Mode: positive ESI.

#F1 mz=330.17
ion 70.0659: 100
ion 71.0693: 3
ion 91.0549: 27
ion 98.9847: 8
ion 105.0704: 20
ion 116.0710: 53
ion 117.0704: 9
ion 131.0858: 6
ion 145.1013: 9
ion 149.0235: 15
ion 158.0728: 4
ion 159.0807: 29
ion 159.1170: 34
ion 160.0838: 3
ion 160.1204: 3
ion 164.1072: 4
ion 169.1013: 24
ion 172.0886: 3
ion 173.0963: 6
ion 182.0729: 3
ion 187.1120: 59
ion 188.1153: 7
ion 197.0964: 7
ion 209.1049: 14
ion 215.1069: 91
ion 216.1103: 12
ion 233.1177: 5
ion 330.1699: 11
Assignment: Fragments with one fitting formula: 169.1013 C13H13+, 159.1170 C12H15+, 145.1013 C11H13+, 131.0858 C10H11+, 117.0704 C9H9+, 116.0710 C5H10NO2+, 105.0704 C8H9+, 91.0549 C7H7+, 70.0659 C4H8N+. Possible markers: 91.0549 (benzyl or tropylium), 70.0659 (proline immonium). RT = 5.6 min

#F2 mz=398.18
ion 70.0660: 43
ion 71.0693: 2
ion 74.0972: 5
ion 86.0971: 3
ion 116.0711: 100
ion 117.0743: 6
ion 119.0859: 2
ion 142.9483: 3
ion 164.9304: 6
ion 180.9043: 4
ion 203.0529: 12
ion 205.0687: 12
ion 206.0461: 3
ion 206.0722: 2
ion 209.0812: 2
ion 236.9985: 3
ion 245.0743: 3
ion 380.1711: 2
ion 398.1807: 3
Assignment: Fragments with one fitting formula: 116.0711 C5H10NO2+, 74.0972 C4H12N+, 70.0660 C4H8N+. Possible markers: 70.0660 (proline immonium). RT = 5.5 min

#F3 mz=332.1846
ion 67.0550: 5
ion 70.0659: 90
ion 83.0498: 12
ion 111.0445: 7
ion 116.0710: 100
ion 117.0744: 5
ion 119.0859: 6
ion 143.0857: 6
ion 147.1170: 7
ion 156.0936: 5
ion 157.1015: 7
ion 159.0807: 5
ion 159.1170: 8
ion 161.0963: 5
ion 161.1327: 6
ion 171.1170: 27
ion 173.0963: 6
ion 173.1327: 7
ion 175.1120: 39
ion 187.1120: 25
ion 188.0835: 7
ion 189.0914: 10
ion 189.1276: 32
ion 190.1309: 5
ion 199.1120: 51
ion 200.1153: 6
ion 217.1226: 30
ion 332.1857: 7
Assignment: Fragments with one fitting formula: 173.1327 C13H17+, 171.1170 C13H15+, 161.1327 C12H17+, 159.1170 C12H15+, 157.1015 C12H13+, 147.1170 C11H15+, 143.0857 C11H11+, 119.0859 C9H11+, 116.0710 C5H10NO2+, 111.0445 C6H7O2+, 83.0498 C5H7O+, 70.0659 C4H8N+. Possible markers: 70.0659 (proline immonium). RT = 5.5 min

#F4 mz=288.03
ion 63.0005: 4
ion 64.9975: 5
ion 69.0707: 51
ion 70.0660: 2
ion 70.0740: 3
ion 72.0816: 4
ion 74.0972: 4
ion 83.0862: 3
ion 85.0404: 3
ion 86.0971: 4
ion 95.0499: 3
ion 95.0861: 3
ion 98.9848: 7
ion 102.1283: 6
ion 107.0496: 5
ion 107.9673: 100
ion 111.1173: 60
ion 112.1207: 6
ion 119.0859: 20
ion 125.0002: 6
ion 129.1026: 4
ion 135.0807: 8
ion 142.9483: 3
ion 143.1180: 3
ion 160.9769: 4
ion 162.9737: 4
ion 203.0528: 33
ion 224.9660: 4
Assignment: Fragments with one fitting formula: 107.0496 C7H7O+, 69.0707 C5H9+. RT = 5.5 min

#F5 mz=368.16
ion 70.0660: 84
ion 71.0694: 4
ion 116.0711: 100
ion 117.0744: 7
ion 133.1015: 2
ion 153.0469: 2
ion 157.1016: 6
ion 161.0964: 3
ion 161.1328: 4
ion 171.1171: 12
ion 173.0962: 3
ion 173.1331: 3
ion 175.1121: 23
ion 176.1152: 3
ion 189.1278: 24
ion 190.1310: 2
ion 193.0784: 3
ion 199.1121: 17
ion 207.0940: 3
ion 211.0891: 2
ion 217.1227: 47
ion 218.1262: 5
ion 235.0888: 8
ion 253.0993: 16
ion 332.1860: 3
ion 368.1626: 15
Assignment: Fragments with one fitting formula: 171.1171 C13H15+, 157.1016 C12H13+, 116.0711 C5H10NO2+, 70.0660 C4H8N+. Possible markers: 70.0660 (proline immonium). RT = 5.5 min

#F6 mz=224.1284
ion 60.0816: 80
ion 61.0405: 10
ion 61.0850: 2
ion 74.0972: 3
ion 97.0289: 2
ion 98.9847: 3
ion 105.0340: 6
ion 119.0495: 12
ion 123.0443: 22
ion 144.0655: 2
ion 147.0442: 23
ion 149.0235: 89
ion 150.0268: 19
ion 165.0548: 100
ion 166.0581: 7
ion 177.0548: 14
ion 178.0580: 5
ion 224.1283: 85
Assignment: Fragments with one fitting formula: 123.0443 C7H7O2+, 60.0816 C3H10N+. RT = 5.5 min

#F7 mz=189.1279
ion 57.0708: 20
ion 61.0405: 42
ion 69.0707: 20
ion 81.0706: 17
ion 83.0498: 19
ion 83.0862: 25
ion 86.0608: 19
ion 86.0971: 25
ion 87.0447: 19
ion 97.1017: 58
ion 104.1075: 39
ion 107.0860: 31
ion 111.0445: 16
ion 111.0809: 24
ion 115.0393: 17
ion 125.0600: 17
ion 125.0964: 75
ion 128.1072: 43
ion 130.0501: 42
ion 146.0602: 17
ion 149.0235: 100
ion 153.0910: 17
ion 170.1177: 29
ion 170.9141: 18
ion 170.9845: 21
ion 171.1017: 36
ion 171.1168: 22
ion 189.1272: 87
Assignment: Fragments with one fitting formula: 171.1168 C13H15+, 111.0809 C7H11O+, 107.0860 C8H11+, 97.1017 C7H13+, 83.0862 C6H11+, 83.0498 C5H7O+, 81.0706 C6H9+, 69.0707 C5H9+, 57.0708 C4H9+. RT = 5.5 min

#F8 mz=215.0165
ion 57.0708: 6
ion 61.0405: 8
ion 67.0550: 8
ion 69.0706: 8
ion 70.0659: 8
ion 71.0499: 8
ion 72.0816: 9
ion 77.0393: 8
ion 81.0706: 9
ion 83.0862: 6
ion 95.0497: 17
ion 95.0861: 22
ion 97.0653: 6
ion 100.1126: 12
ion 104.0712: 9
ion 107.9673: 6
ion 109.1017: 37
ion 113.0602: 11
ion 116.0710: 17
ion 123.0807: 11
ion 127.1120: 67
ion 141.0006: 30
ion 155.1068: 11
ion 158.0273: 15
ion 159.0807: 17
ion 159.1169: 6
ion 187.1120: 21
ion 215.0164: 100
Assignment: Fragments with one fitting formula: 77.0393 C6H5+. RT = 5.5 min

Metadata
Source: Aspergillus aculeatus
Acquired on: Q Exactive
Study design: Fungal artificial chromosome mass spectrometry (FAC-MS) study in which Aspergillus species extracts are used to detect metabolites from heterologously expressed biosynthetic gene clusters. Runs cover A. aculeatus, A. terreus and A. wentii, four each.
Data set: FAC-MS A terreus
